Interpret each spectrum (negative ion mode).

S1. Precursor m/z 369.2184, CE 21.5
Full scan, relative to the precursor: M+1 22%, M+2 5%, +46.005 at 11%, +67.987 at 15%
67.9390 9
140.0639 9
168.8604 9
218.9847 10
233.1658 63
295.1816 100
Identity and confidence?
Best ion formula, uncertain: C22H29N2O3-. This scan alone may not settle the call. Estimated probability 0.72. It comes off at 21.4 min.
Assigned peaks: 233.1658 = C14H21N2O- | 295.1816 = C19H23N2O- (C3H6O2 lost)

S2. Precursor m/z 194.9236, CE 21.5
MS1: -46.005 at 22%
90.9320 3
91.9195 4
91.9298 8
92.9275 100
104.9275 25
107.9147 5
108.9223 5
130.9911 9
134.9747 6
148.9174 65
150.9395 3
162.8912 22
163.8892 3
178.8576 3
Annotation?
Likely inorganic or metal-containing ion. Estimated probability 0.80. It comes off at 21.4 min.

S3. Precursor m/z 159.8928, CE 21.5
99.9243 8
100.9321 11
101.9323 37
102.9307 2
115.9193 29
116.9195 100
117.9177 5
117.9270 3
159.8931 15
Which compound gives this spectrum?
Likely inorganic or metal-containing ion. Estimated probability 0.80. The spectrum may be mixed. It comes off at 21.4 min.

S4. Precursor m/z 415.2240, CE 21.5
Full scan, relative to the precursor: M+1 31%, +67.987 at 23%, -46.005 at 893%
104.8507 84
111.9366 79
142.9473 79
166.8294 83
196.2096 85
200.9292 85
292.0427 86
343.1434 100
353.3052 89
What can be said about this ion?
Best ion formula, uncertain: C23H31N2O5-. Much of the strong signal is not assigned to this ion. It comes off at 21.4 min.

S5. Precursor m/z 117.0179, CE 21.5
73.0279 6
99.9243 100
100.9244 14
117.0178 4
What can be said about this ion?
Likely inorganic or metal-containing ion. Estimated probability 0.80. The spectrum may be mixed. It comes off at 21.4 min.

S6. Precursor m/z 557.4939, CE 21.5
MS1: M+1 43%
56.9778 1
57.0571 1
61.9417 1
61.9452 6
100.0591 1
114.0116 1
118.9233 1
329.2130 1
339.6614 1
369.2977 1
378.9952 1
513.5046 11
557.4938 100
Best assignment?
Ion C37H65O3-, likely [M-H]- of C37H66O3; structure open. Estimated probability 0.83. It comes off at 21.4 min.
Assigned peaks: 513.5046 = C36H65O- (CO2 lost) | 557.4938 = C37H65O3- (precursor)

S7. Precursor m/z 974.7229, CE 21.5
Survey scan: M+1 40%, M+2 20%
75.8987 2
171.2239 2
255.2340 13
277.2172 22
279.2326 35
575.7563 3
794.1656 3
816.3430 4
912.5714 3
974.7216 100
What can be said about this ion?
Ion C57H101NO9P-, likely [M-H]- of C57H102NO9P; structure open. Estimated probability 0.94. It comes off at 21.4 min.
Assigned peaks: 277.2172 = C18H29O2- | 279.2326 = C18H31O2- | 974.7216 = C57H101NO9P- (precursor)
Candidates for C57H102NO9P [M-H]-, with the chance of each: CCC=CCC=CCC=CCCCCCCCC(=O)OC(COC(=O)CCCCCCCCCCCCCCC)COP(=O)(O)OCCNC(=O)CCCCCCCC=CCC=CCCCCC 30% | CCC=CCC=CCC=CCCCCCCCC(=O)OCC(COP(=O)(O)OCCNC(=O)CCCCCCCC=CCC=CCCCCC)OC(=O)CCCCCCCCCCCCCCC 10% | not listed 60%

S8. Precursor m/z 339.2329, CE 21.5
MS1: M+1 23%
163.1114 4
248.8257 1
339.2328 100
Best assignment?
[M-H]- of C23H32O2, probably 2,2`-Methylenebis(6-tert-butyl-p-cresol), Cc1cc(Cc2cc(C)cc(C(C)(C)C)c2O)c(O)c(C(C)(C)C)c1. It comes off at 21.4 min.

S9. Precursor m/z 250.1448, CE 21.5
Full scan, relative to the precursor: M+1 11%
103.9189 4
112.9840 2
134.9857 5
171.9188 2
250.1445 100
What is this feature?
Likely inorganic or metal-containing ion. This scan alone may not settle the call. Estimated probability 0.78. It comes off at 21.4 min.

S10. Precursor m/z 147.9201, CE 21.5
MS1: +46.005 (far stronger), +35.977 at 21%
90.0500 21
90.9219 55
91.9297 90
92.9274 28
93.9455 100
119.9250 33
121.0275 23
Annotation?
Likely inorganic or metal-containing ion. Estimated probability 0.80. It comes off at 21.5 min.

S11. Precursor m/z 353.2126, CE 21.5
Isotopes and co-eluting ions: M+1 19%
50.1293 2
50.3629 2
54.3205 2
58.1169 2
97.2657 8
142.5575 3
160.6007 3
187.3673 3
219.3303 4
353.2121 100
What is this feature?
Best ion formula, uncertain: C23H29O3-. This scan alone may not settle the call. It comes off at 21.5 min.

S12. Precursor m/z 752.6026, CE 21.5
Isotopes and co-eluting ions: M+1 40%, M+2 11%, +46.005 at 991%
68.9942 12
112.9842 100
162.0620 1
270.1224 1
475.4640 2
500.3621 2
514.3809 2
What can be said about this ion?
Best ion formula, uncertain: C42H83NNaO8-. Another ion of the same compound would help confirm this. It comes off at 21.5 min.

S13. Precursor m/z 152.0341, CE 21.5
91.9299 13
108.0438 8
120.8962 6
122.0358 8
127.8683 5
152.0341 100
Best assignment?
Likely inorganic or metal-containing ion. This scan alone may not settle the call. Estimated probability 0.78. It comes off at 21.5 min.

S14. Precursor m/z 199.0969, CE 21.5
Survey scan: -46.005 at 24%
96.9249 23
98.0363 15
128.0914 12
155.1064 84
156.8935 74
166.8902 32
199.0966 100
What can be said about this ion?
Precursor loses CO2 to 155.1064. It comes off at 21.5 min.

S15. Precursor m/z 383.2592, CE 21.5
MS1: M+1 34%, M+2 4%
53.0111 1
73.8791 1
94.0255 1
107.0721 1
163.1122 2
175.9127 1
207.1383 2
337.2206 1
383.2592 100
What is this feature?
The ion is C25H35O3-. This scan alone may not settle the call. It comes off at 21.5 min.

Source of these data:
Organism or sample type: Solanum lycopersicum
Acquired on: Thermo Q Exactive Plus Orbitrap
Preparation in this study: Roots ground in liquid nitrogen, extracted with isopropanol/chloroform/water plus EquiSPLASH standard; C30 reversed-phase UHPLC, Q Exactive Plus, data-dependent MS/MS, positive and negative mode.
Material: roots
Treatment: hypoxia (48 h waterlogging)
Method: C30 reversed phase, negative mode
Strain: Moneymaker
Extract: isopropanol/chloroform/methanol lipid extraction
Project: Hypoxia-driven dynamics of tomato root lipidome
